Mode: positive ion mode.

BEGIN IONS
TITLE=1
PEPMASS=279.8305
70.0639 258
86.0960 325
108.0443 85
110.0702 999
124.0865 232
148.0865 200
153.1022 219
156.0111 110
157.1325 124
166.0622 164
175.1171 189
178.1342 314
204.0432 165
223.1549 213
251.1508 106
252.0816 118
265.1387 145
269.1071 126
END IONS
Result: Low-mass fragments fit 70.0639 C4H8N+. Formula: undetermined. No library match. Eluted at 172 s.

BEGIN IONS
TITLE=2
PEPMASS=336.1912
86.0961 705 C5H12N+
105.0331 62 C7H5O+
120.0802 700 C8H10N+
121.0828 52
143.1176 999 C7H15N2O+
144.1202 90
149.0599 51 C9H9O2+
166.0861 223 C9H12NO2+
171.1117 41 C8H15N2O2+
215.0222 41
END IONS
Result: Tentatively Gly-Leu-Phe, CC(C)CC(NC(=O)CN)C(=O)NC(Cc1ccccc1)C(=O)O or a related isomer (C17H25N3O4, [M+H]+). Eluted at 201 s.
Structure candidates for C17H25N3O4 [M+H]+, most likely first: Gly-Leu-Phe, CC(C)CC(NC(=O)CN)C(=O)NC(Cc1ccccc1)C(=O)O 0.29; Gly-Ile-Phe, CCC(C)C(NC(=O)CN)C(=O)NC(Cc1ccccc1)C(=O)O 0.03; something else 0.68

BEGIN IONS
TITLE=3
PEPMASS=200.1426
95.0501 40
143.0732 396
144.0747 62
157.0874 201
170.0960 999 C12H12N+ (C2H6 lost)
171.1030 495
172.1073 83
184.1116 53 C13H14N+ (CH4 lost)
200.1428 822 C14H18N+ precursor
END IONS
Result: Tentative composition C14H18N+. Eluted at 217 s.
Structure candidates for C14H17N [M+H]+, most likely first: 6-butan-2-yl-2-methylquinoline, CCC(C)c1ccc2nc(C)ccc2c1 0.13; 2-butan-2-yl-4-methylquinoline, CCC(C)c1cc(C)c2ccccc2n1 0.07; something else 0.80

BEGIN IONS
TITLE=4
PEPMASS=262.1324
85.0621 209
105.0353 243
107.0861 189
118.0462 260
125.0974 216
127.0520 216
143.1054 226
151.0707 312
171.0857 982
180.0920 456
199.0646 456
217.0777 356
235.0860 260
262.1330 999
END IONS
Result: Low-mass fragments fit 125.0974 C8H13O+, 107.0861 C8H11+. Formula: undetermined. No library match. Eluted at 63 s.

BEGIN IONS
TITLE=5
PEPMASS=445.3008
86.0961 95 C5H12N+
173.1280 148 C8H17N2O2+
201.1231 74 C9H17N2O3+
233.0779 999
234.0810 122
END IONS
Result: Ion C21H41N4O6+, likely [M+H]+ of C21H40N4O6; structure open. A better scan would help confirm this. Eluted at 221 s.

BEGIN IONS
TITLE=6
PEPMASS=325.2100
105.0324 53 C7H5O+
107.0859 45 C8H11+
123.0807 49 C8H11O+
125.0594 49 C7H9O2+
133.0992 59 C10H13+
137.0606 67 C8H9O2+
149.0589 49 C9H9O2+
149.0966 54 C10H13O+
165.1216 77 C6H17N2O3+
165.1381 118 C10H17N2+
181.0473 69 C9H9O4+
193.1341 232 C11H17N2O+
203.0564 43
279.2044 69 C16H27N2O2+ (CH2O2 lost)
307.2007 811 C17H27N2O3+ (H2O lost)
308.2023 136
323.1760 110
325.2092 999 C17H29N2O4+ precursor
END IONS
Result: Ion formula C17H29N2O4+; adduct and structure open. A better scan would help confirm this. Eluted at 216 s.

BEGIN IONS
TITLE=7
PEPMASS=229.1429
81.0686 95 C6H9+
91.0542 94 C7H7+
93.0685 103 C7H9+
95.0489 172 C6H7O+
105.0333 661 C7H5O+
105.0664 115
106.0367 115
119.0858 92 C9H11+
123.0799 78 C8H11O+
123.1159 80 C9H15+
133.1035 115
147.1169 230 C11H15+ (CH6O4 lost)
149.0595 999 C9H9O2+ (C3H12O2 lost)
157.1016 142 C12H13+ (H8O4 lost)
160.9913 101
175.1122 124 C12H15O+ (3 H2O lost)
197.0116 112
215.0228 79
END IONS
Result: Ion C12H21O4+, likely [M+H]+ of C12H20O4; structure open. Eluted at 258 s.

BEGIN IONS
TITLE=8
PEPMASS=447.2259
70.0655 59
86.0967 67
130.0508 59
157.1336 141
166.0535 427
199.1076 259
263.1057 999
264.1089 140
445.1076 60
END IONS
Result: Reads as magnesium adduct ion (MgC15H36N4O8Na+). Eluted at 93 s.

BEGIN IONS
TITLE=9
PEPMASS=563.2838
104.0519 85 C4H10NS+
127.0878 109 C6H11N2O+
161.0907 209 C6H13N2O3+
173.1274 598 C8H17N2O2+
174.1305 85
175.0908 265 C7H15N2OS+
201.1223 983 C9H17N2O3+
202.1288 93 C7H16N5O2+
203.0853 361
230.1369 81
251.1236 355
272.1597 999 C12H22N3O4+
273.1614 225
292.1324 126
323.1474 82
337.1043 553 C12H21N2O7S+
343.1957 91
403.1973 115
END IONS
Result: Ion C23H43N6O8S+, likely [M+H]+ of C23H42N6O8S; structure open. Likely class: Polypeptides. A better scan would help confirm this. Eluted at 174 s.

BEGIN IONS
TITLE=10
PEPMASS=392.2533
86.0960 999 C5H12N+
105.0323 81 C7H5O+
120.0810 287 C8H10N+
149.0589 65 C9H9O2+
166.0863 190 C9H12NO2+
199.1811 434 C11H23N2O+
200.1825 54
215.0201 82
227.1743 64 C12H23N2O2+
279.1702 100 C15H23N2O3+
285.0632 45
END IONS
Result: Tentatively Leu-Leu-Phe, CC(C)CC(N)C(=O)NC(CC(C)C)C(=O)NC(Cc1ccccc1)C(=O)O or a related isomer (C21H33N3O4, [M+H]+). Likely class: Polypeptides. A better scan would help confirm this. Eluted at 229 s.
Structure candidates for C21H33N3O4 [M+H]+, most likely first: Leu-Leu-Phe, CC(C)CC(N)C(=O)NC(CC(C)C)C(=O)NC(Cc1ccccc1)C(=O)O 0.19; Ile-Leu-Phe, CCC(C)C(N)C(=O)NC(CC(C)C)C(=O)NC(Cc1ccccc1)C(=O)O 0.05; Leu-Ile-Phe, CCC(C)C(NC(=O)C(N)CC(C)C)C(=O)NC(Cc1ccccc1)C(=O)O 0.04; Ile-Ile-Phe, CCC(C)C(N)C(=O)NC(C(=O)NC(Cc1ccccc1)C(=O)O)C(C)CC 0.03; something else 0.69

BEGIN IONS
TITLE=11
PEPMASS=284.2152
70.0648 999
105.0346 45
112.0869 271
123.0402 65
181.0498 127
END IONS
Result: Low-mass fragments fit 70.0648 C4H8N+. Candidate ion formulas, none certain: C15H30N3S+ 0.09. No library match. Eluted at 197 s.

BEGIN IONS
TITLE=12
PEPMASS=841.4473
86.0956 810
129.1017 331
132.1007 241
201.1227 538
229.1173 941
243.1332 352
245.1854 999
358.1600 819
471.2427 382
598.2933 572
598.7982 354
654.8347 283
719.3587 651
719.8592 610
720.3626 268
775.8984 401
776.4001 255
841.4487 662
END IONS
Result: Low-mass fragments fit 86.0956 C5H12N+. Formula: undetermined. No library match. Eluted at 227 s.

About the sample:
Sample origin: Homo sapiens
Mass spectrometer: maXis
Preparation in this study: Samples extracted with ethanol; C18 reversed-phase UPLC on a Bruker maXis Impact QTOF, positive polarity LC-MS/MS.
Sample metadata: material: oral cavity swab; clinical group: healthy late preterm infant; method: C18 RP-UPLC maXis Impact positive mode
